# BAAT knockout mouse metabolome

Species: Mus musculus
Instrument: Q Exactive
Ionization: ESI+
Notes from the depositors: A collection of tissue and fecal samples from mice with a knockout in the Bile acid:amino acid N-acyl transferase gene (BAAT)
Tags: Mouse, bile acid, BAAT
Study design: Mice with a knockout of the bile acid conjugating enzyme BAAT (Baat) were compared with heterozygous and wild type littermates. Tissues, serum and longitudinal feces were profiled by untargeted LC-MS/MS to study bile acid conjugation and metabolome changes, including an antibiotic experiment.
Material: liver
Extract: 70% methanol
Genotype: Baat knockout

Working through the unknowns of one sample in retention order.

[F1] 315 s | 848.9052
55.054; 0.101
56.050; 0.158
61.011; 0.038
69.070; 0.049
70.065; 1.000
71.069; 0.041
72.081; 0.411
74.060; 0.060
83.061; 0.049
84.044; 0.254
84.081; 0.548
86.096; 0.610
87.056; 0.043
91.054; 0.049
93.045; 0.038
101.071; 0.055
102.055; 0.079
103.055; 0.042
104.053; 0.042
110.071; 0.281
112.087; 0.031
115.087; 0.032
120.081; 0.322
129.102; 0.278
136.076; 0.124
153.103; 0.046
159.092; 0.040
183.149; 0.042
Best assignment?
Low-mass fragments fit 136.076 C8H10NO+, 129.102 C6H13N2O+, 120.081 C8H10N+, 110.071 C5H8N3+, 102.055 C4H8NO2+, 101.071 C4H9N2O+, 86.096 C5H12N+, 84.081 C5H10N+, 84.044 C4H6NO+, 74.060 C3H8NO+, 72.081 C4H10N+, 70.065 C4H8N+, 56.050 C3H6N+, 55.054 C4H7+. Often a marker: 120.081 (phenylalanine immonium), 110.071 (histidine immonium), 86.096 (leucine or isoleucine immonium); isomers are possible. No confident formula. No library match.

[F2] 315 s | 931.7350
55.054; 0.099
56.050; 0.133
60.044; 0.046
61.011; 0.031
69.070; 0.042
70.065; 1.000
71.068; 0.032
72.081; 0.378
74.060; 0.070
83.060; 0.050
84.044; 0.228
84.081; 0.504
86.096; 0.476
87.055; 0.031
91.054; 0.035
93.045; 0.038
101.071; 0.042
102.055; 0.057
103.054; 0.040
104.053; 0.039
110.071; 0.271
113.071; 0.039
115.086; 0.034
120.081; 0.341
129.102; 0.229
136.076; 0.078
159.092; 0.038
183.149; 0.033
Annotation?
Low-mass fragments fit 136.076 C8H10NO+, 129.102 C6H13N2O+, 120.081 C8H10N+, 110.071 C5H8N3+, 102.055 C4H8NO2+, 86.096 C5H12N+, 84.081 C5H10N+, 84.044 C4H6NO+, 83.060 C4H7N2+, 74.060 C3H8NO+, 72.081 C4H10N+, 70.065 C4H8N+, 56.050 C3H6N+, 55.054 C4H7+. Often a marker: 120.081 (phenylalanine immonium), 110.071 (histidine immonium), 86.096 (leucine or isoleucine immonium); isomers are possible. No confident formula. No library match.

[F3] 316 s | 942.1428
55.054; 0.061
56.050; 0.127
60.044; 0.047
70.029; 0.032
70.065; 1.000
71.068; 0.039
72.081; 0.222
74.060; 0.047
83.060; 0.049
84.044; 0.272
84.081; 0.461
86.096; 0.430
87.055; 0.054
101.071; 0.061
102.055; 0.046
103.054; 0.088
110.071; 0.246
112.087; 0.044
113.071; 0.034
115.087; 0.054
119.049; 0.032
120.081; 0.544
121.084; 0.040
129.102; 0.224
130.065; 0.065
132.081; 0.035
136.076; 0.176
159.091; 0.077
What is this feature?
Low-mass fragments fit 159.091 C10H11N2+, 136.076 C8H10NO+, 130.065 C9H8N+, 129.102 C6H13N2O+, 120.081 C8H10N+, 115.087 C5H11N2O+, 110.071 C5H8N3+, 103.054 C8H7+, 101.071 C4H9N2O+, 87.055 C3H7N2O+, 86.096 C5H12N+, 84.081 C5H10N+, 84.044 C4H6NO+, 72.081 C4H10N+, 70.065 C4H8N+, 56.050 C3H6N+, 55.054 C4H7+. Often a marker: 136.076 (tyrosine immonium), 120.081 (phenylalanine immonium), 110.071 (histidine immonium); isomers are possible. No confident formula. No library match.

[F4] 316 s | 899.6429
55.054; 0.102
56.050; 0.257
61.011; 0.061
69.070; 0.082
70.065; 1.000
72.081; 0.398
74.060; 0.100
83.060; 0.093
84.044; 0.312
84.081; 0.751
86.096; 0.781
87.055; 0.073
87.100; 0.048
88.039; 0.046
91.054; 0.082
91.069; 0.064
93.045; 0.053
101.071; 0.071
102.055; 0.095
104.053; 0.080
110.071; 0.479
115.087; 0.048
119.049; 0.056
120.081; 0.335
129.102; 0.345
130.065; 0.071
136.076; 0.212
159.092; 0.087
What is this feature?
Low-mass fragments fit 136.076 C8H10NO+, 130.065 C9H8N+, 129.102 C6H13N2O+, 120.081 C8H10N+, 110.071 C5H8N3+, 102.055 C4H8NO2+, 101.071 C4H9N2O+, 93.045 C5H5N2+, 91.054 C7H7+, 87.055 C3H7N2O+, 86.096 C5H12N+, 84.081 C5H10N+, 84.044 C4H6NO+, 83.060 C4H7N2+, 74.060 C3H8NO+, 72.081 C4H10N+, 70.065 C4H8N+, 69.070 C5H9+, 56.050 C3H6N+, 55.054 C4H7+. Often a marker: 136.076 (tyrosine immonium), 120.081 (phenylalanine immonium), 110.071 (histidine immonium); isomers are possible. No confident formula. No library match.

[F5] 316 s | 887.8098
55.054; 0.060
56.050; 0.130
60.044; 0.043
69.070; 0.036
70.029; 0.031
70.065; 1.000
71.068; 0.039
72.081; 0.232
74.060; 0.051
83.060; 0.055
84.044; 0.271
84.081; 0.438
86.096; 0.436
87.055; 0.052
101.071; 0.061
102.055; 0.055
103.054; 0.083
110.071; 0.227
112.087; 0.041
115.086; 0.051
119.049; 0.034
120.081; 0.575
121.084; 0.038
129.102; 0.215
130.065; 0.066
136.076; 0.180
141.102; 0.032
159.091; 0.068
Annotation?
Low-mass fragments fit 159.091 C10H11N2+, 136.076 C8H10NO+, 130.065 C9H8N+, 129.102 C6H13N2O+, 120.081 C8H10N+, 115.086 C5H11N2O+, 110.071 C5H8N3+, 103.054 C8H7+, 102.055 C4H8NO2+, 101.071 C4H9N2O+, 87.055 C3H7N2O+, 86.096 C5H12N+, 84.081 C5H10N+, 84.044 C4H6NO+, 83.060 C4H7N2+, 74.060 C3H8NO+, 72.081 C4H10N+, 70.065 C4H8N+, 56.050 C3H6N+, 55.054 C4H7+. Often a marker: 136.076 (tyrosine immonium), 120.081 (phenylalanine immonium), 110.071 (histidine immonium); isomers are possible. No confident formula. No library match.

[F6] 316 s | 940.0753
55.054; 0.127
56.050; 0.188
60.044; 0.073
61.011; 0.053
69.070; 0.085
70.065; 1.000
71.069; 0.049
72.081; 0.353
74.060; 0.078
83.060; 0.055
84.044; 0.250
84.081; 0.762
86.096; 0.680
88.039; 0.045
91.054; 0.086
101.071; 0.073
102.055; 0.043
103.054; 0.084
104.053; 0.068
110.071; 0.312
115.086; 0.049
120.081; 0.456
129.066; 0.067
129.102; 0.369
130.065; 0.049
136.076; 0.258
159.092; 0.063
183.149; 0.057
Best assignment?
Low-mass fragments fit 159.092 C10H11N2+, 136.076 C8H10NO+, 129.102 C6H13N2O+, 129.066 C5H9N2O2+, 120.081 C8H10N+, 110.071 C5H8N3+, 103.054 C8H7+, 101.071 C4H9N2O+, 91.054 C7H7+, 86.096 C5H12N+, 84.081 C5H10N+, 84.044 C4H6NO+, 83.060 C4H7N2+, 74.060 C3H8NO+, 72.081 C4H10N+, 70.065 C4H8N+, 69.070 C5H9+, 60.044 C2H6NO+, 56.050 C3H6N+, 55.054 C4H7+. Often a marker: 136.076 (tyrosine immonium), 120.081 (phenylalanine immonium), 110.071 (histidine immonium); isomers are possible. No confident formula. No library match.

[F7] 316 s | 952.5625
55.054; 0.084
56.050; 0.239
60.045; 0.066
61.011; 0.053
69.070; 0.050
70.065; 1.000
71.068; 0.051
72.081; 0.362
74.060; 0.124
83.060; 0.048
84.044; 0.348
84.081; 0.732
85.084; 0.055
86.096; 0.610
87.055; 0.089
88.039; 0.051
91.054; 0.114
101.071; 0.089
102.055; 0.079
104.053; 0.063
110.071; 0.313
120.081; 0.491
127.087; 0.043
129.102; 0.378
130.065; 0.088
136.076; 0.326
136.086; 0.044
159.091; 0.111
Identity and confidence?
Low-mass fragments fit 159.091 C10H11N2+, 136.076 C8H10NO+, 130.065 C9H8N+, 129.102 C6H13N2O+, 120.081 C8H10N+, 110.071 C5H8N3+, 102.055 C4H8NO2+, 101.071 C4H9N2O+, 91.054 C7H7+, 88.039 C3H6NO2+, 87.055 C3H7N2O+, 86.096 C5H12N+, 84.081 C5H10N+, 84.044 C4H6NO+, 74.060 C3H8NO+, 72.081 C4H10N+, 70.065 C4H8N+, 69.070 C5H9+, 60.045 C2H6NO+, 56.050 C3H6N+, 55.054 C4H7+. Often a marker: 136.076 (tyrosine immonium), 120.081 (phenylalanine immonium), 110.071 (histidine immonium); isomers are possible. No confident formula. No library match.

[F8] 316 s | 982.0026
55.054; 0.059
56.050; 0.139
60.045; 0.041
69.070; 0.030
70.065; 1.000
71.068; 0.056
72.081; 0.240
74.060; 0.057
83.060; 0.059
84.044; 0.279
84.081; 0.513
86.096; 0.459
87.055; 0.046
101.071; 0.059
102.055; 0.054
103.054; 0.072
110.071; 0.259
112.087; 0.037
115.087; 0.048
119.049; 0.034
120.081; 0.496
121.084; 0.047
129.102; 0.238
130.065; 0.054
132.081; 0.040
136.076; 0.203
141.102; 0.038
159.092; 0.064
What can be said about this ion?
Low-mass fragments fit 159.092 C10H11N2+, 136.076 C8H10NO+, 130.065 C9H8N+, 129.102 C6H13N2O+, 120.081 C8H10N+, 110.071 C5H8N3+, 103.054 C8H7+, 102.055 C4H8NO2+, 101.071 C4H9N2O+, 86.096 C5H12N+, 84.081 C5H10N+, 84.044 C4H6NO+, 83.060 C4H7N2+, 74.060 C3H8NO+, 72.081 C4H10N+, 70.065 C4H8N+, 56.050 C3H6N+, 55.054 C4H7+. Often a marker: 136.076 (tyrosine immonium), 120.081 (phenylalanine immonium), 110.071 (histidine immonium); isomers are possible. No confident formula. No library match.

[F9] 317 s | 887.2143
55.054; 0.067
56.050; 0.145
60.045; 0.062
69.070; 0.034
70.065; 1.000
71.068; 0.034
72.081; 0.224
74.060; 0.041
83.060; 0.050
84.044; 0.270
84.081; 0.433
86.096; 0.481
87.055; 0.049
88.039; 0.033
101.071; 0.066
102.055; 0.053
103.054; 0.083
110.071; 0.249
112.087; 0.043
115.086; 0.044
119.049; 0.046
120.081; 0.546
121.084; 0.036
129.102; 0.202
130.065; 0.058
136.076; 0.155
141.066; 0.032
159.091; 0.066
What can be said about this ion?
Low-mass fragments fit 159.091 C10H11N2+, 136.076 C8H10NO+, 130.065 C9H8N+, 129.102 C6H13N2O+, 120.081 C8H10N+, 110.071 C5H8N3+, 103.054 C8H7+, 102.055 C4H8NO2+, 101.071 C4H9N2O+, 86.096 C5H12N+, 84.081 C5H10N+, 84.044 C4H6NO+, 72.081 C4H10N+, 70.065 C4H8N+, 60.045 C2H6NO+, 56.050 C3H6N+, 55.054 C4H7+. Often a marker: 136.076 (tyrosine immonium), 120.081 (phenylalanine immonium), 110.071 (histidine immonium); isomers are possible. No confident formula. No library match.

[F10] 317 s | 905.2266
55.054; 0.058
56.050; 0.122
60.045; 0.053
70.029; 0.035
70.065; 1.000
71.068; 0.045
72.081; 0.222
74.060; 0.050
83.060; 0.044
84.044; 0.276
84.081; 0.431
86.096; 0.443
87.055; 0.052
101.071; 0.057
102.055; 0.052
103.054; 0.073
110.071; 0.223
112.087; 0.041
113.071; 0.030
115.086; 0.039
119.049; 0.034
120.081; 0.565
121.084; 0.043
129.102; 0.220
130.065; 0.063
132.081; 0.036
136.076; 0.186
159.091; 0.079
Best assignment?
Low-mass fragments fit 159.091 C10H11N2+, 136.076 C8H10NO+, 130.065 C9H8N+, 129.102 C6H13N2O+, 120.081 C8H10N+, 110.071 C5H8N3+, 103.054 C8H7+, 102.055 C4H8NO2+, 101.071 C4H9N2O+, 87.055 C3H7N2O+, 86.096 C5H12N+, 84.081 C5H10N+, 84.044 C4H6NO+, 74.060 C3H8NO+, 72.081 C4H10N+, 70.065 C4H8N+, 60.045 C2H6NO+, 56.050 C3H6N+, 55.054 C4H7+. Often a marker: 136.076 (tyrosine immonium), 120.081 (phenylalanine immonium), 110.071 (histidine immonium); isomers are possible. No confident formula. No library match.

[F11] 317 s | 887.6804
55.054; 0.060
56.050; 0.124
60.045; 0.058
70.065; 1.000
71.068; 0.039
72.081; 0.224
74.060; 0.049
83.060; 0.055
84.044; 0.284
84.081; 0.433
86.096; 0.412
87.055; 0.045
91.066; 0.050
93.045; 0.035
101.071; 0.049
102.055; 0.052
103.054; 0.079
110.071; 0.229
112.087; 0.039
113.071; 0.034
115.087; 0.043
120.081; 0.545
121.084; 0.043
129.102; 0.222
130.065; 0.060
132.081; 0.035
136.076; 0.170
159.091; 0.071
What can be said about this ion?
Low-mass fragments fit 159.091 C10H11N2+, 136.076 C8H10NO+, 130.065 C9H8N+, 129.102 C6H13N2O+, 120.081 C8H10N+, 110.071 C5H8N3+, 103.054 C8H7+, 102.055 C4H8NO2+, 86.096 C5H12N+, 84.081 C5H10N+, 84.044 C4H6NO+, 83.060 C4H7N2+, 72.081 C4H10N+, 70.065 C4H8N+, 60.045 C2H6NO+, 56.050 C3H6N+, 55.054 C4H7+. Often a marker: 136.076 (tyrosine immonium), 120.081 (phenylalanine immonium), 110.071 (histidine immonium); isomers are possible. No confident formula. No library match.

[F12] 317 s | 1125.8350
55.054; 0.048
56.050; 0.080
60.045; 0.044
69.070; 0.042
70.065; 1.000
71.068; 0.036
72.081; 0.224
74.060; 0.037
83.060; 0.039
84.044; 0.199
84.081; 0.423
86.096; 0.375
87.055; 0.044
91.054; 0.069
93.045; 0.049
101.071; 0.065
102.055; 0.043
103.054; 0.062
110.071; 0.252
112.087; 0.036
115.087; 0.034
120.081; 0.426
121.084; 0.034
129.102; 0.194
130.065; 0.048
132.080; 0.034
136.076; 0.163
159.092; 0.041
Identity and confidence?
Low-mass fragments fit 136.076 C8H10NO+, 129.102 C6H13N2O+, 120.081 C8H10N+, 110.071 C5H8N3+, 103.054 C8H7+, 101.071 C4H9N2O+, 91.054 C7H7+, 86.096 C5H12N+, 84.081 C5H10N+, 84.044 C4H6NO+, 72.081 C4H10N+, 70.065 C4H8N+, 56.050 C3H6N+. Often a marker: 136.076 (tyrosine immonium), 120.081 (phenylalanine immonium), 110.071 (histidine immonium); isomers are possible. No confident formula. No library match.

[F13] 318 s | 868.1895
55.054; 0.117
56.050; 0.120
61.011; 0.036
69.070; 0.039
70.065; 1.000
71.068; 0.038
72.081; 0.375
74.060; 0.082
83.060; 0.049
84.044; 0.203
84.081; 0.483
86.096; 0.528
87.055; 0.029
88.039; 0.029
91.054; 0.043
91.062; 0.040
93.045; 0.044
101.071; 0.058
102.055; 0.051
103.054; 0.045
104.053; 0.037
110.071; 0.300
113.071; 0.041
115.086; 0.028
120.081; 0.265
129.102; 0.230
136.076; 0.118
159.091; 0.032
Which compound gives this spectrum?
Low-mass fragments fit 136.076 C8H10NO+, 129.102 C6H13N2O+, 120.081 C8H10N+, 110.071 C5H8N3+, 102.055 C4H8NO2+, 101.071 C4H9N2O+, 86.096 C5H12N+, 84.081 C5H10N+, 84.044 C4H6NO+, 74.060 C3H8NO+, 72.081 C4H10N+, 70.065 C4H8N+, 56.050 C3H6N+, 55.054 C4H7+. Often a marker: 120.081 (phenylalanine immonium), 110.071 (histidine immonium), 86.096 (leucine or isoleucine immonium); isomers are possible. No confident formula. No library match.

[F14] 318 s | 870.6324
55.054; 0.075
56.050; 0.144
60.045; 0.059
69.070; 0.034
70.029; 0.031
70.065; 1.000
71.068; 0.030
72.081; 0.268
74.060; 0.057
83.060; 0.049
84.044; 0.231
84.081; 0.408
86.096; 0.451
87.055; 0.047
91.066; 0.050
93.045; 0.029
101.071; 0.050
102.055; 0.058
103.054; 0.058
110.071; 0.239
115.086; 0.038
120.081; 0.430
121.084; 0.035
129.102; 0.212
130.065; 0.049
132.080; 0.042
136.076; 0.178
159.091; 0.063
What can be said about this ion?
Low-mass fragments fit 159.091 C10H11N2+, 136.076 C8H10NO+, 129.102 C6H13N2O+, 120.081 C8H10N+, 110.071 C5H8N3+, 103.054 C8H7+, 102.055 C4H8NO2+, 86.096 C5H12N+, 84.081 C5H10N+, 84.044 C4H6NO+, 74.060 C3H8NO+, 72.081 C4H10N+, 70.065 C4H8N+, 60.045 C2H6NO+, 56.050 C3H6N+, 55.054 C4H7+. Often a marker: 136.076 (tyrosine immonium), 120.081 (phenylalanine immonium), 110.071 (histidine immonium); isomers are possible. No confident formula. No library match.

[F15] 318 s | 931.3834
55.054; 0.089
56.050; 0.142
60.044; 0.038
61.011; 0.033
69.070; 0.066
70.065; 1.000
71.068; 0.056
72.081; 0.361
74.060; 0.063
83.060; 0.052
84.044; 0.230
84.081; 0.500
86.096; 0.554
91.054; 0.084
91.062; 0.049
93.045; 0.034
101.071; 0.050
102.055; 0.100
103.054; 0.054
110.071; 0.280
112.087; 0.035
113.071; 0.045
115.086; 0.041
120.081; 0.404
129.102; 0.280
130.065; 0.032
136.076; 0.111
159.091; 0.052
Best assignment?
Low-mass fragments fit 159.091 C10H11N2+, 136.076 C8H10NO+, 129.102 C6H13N2O+, 120.081 C8H10N+, 110.071 C5H8N3+, 103.054 C8H7+, 102.055 C4H8NO2+, 101.071 C4H9N2O+, 91.054 C7H7+, 86.096 C5H12N+, 84.081 C5H10N+, 84.044 C4H6NO+, 83.060 C4H7N2+, 74.060 C3H8NO+, 72.081 C4H10N+, 70.065 C4H8N+, 69.070 C5H9+, 56.050 C3H6N+, 55.054 C4H7+. Often a marker: 120.081 (phenylalanine immonium), 110.071 (histidine immonium), 86.096 (leucine or isoleucine immonium); isomers are possible. No confident formula. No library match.
